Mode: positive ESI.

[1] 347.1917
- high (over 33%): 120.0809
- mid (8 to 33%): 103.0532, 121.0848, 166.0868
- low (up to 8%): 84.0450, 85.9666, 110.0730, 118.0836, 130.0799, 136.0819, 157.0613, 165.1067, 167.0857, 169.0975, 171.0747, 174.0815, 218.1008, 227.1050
Tentative composition C14H27N4O6+. This spectrum alone may not be enough to confirm it. Confidence 0.58. Eluted at 55 s.
Peak formulas, by exact mass: 84.0450 C4H6NO+ | 103.0532 C8H7+ | 120.0809 C8H10N+ | 157.0613 C6H9N2O3+ | 166.0868 C9H12NO2+ | 169.0975 C8H13N2O2+ | 171.0747 C7H11N2O3+ | 218.1008 C9H16NO5+
Chance of each structure for C14H26N4O6 [M+H]+: Ile-Asn-Thr, CCC(C)C(N)C(=O)NC(CC(N)=O)C(=O)NC(C(=O)O)C(C)O 0.21 | something else 0.79

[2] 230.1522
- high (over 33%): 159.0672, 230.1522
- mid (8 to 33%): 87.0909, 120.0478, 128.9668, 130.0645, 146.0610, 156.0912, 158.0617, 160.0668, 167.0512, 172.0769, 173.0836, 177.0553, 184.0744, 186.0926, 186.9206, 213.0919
Tentative composition C15H20NO+. Eluted at 296 s.

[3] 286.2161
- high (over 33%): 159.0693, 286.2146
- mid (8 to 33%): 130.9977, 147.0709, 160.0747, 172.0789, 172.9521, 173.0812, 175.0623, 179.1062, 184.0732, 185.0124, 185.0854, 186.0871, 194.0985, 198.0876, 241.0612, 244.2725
Tentative composition C19H28NO+. Eluted at 405 s.

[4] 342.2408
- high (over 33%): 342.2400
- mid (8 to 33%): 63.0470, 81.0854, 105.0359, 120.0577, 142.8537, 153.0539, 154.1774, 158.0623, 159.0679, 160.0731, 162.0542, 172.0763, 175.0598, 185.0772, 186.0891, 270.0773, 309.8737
The ion is C22H32NO2+. A better scan would help confirm this. Some main peaks are unassigned, so the spectrum may be mixed. Eluted at 437 s.

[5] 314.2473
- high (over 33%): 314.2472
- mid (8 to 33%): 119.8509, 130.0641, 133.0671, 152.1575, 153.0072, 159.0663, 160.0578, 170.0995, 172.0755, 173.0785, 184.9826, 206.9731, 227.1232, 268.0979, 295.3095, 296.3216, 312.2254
The ion is C21H32NO+. A better scan would help confirm this. Eluted at 449 s.

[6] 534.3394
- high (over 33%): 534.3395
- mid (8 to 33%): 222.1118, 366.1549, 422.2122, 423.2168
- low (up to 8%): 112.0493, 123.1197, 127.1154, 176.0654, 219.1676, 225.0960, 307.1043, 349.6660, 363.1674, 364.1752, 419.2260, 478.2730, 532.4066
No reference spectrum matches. No formula scored well. Mass differences fit C4H8 to 478.2730. Small ions: 112.0493 C4H6N3O+. Eluted at 515 s.

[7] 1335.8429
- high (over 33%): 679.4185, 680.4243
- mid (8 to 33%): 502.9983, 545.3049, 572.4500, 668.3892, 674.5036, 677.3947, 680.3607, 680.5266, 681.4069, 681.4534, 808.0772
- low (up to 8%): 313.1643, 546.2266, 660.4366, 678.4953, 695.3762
Tentative composition C78H120NaO16+. This ion alone may not settle the call. Some main peaks are unassigned, so the spectrum may be mixed. Eluted at 515 s.

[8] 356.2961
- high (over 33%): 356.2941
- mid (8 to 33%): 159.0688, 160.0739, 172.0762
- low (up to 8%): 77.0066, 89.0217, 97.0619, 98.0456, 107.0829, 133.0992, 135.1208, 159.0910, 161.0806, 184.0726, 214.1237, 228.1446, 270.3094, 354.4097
The ion is C24H38NO+. A better scan would help confirm this. Eluted at 520 s.

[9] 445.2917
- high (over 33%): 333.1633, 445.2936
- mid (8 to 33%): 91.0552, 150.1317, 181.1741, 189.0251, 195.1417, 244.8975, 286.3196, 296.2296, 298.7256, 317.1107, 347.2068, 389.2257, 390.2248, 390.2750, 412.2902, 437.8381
Tentative composition C25H42NaO5+. This ion alone may not settle the call. Eluted at 541 s.

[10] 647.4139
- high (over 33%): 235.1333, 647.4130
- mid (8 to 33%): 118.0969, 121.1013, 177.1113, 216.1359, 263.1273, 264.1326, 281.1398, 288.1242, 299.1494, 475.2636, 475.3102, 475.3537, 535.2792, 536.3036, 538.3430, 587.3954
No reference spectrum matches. No formula scored well. Small ions: 121.1013 C9H13+, 118.0969 C4H12N3O+. Eluted at 599 s.

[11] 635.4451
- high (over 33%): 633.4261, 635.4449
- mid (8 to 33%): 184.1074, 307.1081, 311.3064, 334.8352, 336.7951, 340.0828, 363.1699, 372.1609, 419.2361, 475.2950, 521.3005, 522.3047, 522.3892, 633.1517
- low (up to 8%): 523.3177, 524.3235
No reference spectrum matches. Tentative formulas, best first: C37H64O6P+ 0.08. Eluted at 623 s.

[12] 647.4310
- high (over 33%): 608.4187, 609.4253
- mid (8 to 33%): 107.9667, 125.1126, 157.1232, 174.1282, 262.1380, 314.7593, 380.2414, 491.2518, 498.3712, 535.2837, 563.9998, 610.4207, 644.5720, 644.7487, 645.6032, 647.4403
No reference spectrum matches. No formula scored well. Small ions: 174.1282 C12H16N+. Eluted at 713 s.

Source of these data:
Source given for the study: Homo sapiens
Mass spectrometer: maXis
Preparation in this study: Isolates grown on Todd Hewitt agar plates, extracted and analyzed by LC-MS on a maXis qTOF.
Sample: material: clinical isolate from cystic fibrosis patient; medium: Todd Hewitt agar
Study: CF Strains Todd Hewitt Agar
Keywords: Cystic fibrosis, bacterial isolates
Accession: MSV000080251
